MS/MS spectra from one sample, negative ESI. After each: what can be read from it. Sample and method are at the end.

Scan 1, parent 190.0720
[102.0560, 417] "C4H8NO2-" / [143.8648, 619] / [146.0457, 999] "C5H8NO4-"
Interpretation: Ion C7H12NO5-, likely [M-H]- of C7H13NO5; structure open. Class: Carboxylic acids and derivatives.
Possible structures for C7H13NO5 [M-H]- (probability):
  0.41 CC(NC(C(=O)O)C(C)O)C(=O)O
  0.18 N-lactoylthreonine, CC(O)C(=O)NC(C(=O)O)C(C)O
  0.05 2-(1-hydroxyethylamino)pentanedioic acid, CC(O)NC(CCC(=O)O)C(=O)O
  0.05 3-hydroxy-2-[(2-methoxyacetyl)amino]butanoic acid, COCC(=O)NC(C(=O)O)C(C)O
  0.03 2-(2-carboxyethylamino)-3-hydroxybutanoic acid, CC(O)C(NCCC(=O)O)C(=O)O
  0.28 other

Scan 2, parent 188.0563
[96.9600, 78] / [96.9695, 66] / [118.0509, 999] "C4H8NO3-" / [119.0541, 44] / [133.0141, 105] "C4H5O5-" / [146.0458, 46] "C5H8NO4-" / [146.9658, 190] / [181.0717, 119]
Interpretation: Ion C7H10NO5-, likely [M-H]- of C7H11NO5; structure open.

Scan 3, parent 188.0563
[72.0088, 424] "C2H2NO2-" / [84.0454, 999] "C4H6NO-" / [141.8683, 531]
Interpretation: Ion C7H10NO5-, likely [M-H]- of C7H11NO5; structure open.
Possible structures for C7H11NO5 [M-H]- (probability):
  0.37 CC1(O)C=CC(O)(C(N)C(=O)O)O1
  0.63 other

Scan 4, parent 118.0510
[72.0090, 758] "C2H2NO2-" / [74.0246, 999] "C2H4NO2-" / [118.0512, 225] "C4H8NO3- precursor"
Interpretation: [M-H]- of C4H9NO3; a weak lead is threonine, CC(O)C(N)C(=O)O or something close to it. Class: Carboxylic acids and derivatives.
Possible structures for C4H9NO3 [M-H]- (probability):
  0.47 threonine, CC(O)C(N)C(=O)O
  0.53 other

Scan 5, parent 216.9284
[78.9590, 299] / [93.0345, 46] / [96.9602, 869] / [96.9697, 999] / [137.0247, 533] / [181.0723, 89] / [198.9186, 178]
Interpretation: Reads as inorganic or metal-containing ion.

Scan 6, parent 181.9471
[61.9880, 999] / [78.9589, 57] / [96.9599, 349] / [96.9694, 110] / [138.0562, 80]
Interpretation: Likely salt cluster ion: H2NO7PNa-.

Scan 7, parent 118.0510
[72.0088, 719] "C2H2NO2-" / [74.0245, 999] "C2H4NO2-" / [118.0508, 181] "C4H8NO3- precursor"
Interpretation: [M-H]- of C4H9NO3; a weak lead is threonine, CC(O)C(N)C(=O)O or something close to it. Class: Carboxylic acids and derivatives.
Possible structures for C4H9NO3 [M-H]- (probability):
  0.47 threonine, CC(O)C(N)C(=O)O
  0.53 other

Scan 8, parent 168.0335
[96.9601, 797] "HO4S-" / [150.0561, 446] / [168.0337, 999] "C4H10NO4S- precursor"
Interpretation: Ion C4H10NO4S-, likely [M-H]- of C4H11NO4S; structure open. Class: Organic sulfuric acids and derivatives.
